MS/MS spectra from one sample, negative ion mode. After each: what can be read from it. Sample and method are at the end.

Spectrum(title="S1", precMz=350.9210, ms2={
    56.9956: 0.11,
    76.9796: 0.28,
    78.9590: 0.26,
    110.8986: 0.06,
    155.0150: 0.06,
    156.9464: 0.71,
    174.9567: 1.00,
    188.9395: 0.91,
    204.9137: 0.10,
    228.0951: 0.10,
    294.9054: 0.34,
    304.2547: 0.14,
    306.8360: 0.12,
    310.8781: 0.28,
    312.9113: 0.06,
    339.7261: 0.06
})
Reads as inorganic or metal-containing ion. The spectrum may be mixed. Retention 999 s. CE 40.

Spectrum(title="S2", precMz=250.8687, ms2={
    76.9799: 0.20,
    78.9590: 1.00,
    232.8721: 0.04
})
Reads as inorganic or metal-containing ion. Retention 998 s. CE 40.

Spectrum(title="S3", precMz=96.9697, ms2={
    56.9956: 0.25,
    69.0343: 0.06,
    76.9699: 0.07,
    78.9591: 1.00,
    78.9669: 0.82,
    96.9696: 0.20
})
Reads as inorganic or metal-containing ion. Retention 999 s. CE 40.

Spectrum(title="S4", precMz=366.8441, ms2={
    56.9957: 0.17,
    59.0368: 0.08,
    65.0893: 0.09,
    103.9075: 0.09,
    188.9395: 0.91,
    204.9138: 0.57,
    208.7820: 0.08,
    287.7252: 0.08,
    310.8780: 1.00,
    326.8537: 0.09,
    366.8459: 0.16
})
Reads as inorganic or metal-containing ion. Retention 1001 s. CE 40.

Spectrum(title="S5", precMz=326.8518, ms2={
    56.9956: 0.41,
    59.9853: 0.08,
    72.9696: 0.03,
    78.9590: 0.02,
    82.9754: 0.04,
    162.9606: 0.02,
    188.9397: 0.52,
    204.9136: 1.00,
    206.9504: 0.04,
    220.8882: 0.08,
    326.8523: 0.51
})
Reads as inorganic or metal-containing ion. Retention 1000 s. CE 40.

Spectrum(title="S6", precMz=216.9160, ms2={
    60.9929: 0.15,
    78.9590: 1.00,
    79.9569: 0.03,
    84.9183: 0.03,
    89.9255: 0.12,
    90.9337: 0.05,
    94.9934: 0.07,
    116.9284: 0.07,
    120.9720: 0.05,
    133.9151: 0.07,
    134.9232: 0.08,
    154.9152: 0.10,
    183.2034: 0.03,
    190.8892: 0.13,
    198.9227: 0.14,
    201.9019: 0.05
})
Reads as inorganic or metal-containing ion. The spectrum may be mixed. Retention 998 s. CE 40.

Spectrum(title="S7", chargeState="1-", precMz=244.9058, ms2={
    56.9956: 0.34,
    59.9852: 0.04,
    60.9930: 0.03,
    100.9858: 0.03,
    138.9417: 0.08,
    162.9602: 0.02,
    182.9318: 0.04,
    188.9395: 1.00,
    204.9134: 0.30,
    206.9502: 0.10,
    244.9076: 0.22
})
Reads as inorganic or metal-containing ion. Retention 1001 s. CE 40.

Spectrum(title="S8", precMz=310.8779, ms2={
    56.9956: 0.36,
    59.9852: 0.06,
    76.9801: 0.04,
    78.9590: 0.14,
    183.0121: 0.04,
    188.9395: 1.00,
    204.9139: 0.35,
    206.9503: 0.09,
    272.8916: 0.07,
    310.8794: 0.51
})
Reads as inorganic or metal-containing ion. Retention 1000 s. CE 40.

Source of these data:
MS platform: Thermo Q Exactive HF-X Orbitrap
Sample metadata: method: negative ion data-dependent MS/MS; run type: pooled QC; chromatography: HILIC; SeQuant ZIC- pHILIC (150 x 2.1mm,5um); material: Blood (serum)
Study: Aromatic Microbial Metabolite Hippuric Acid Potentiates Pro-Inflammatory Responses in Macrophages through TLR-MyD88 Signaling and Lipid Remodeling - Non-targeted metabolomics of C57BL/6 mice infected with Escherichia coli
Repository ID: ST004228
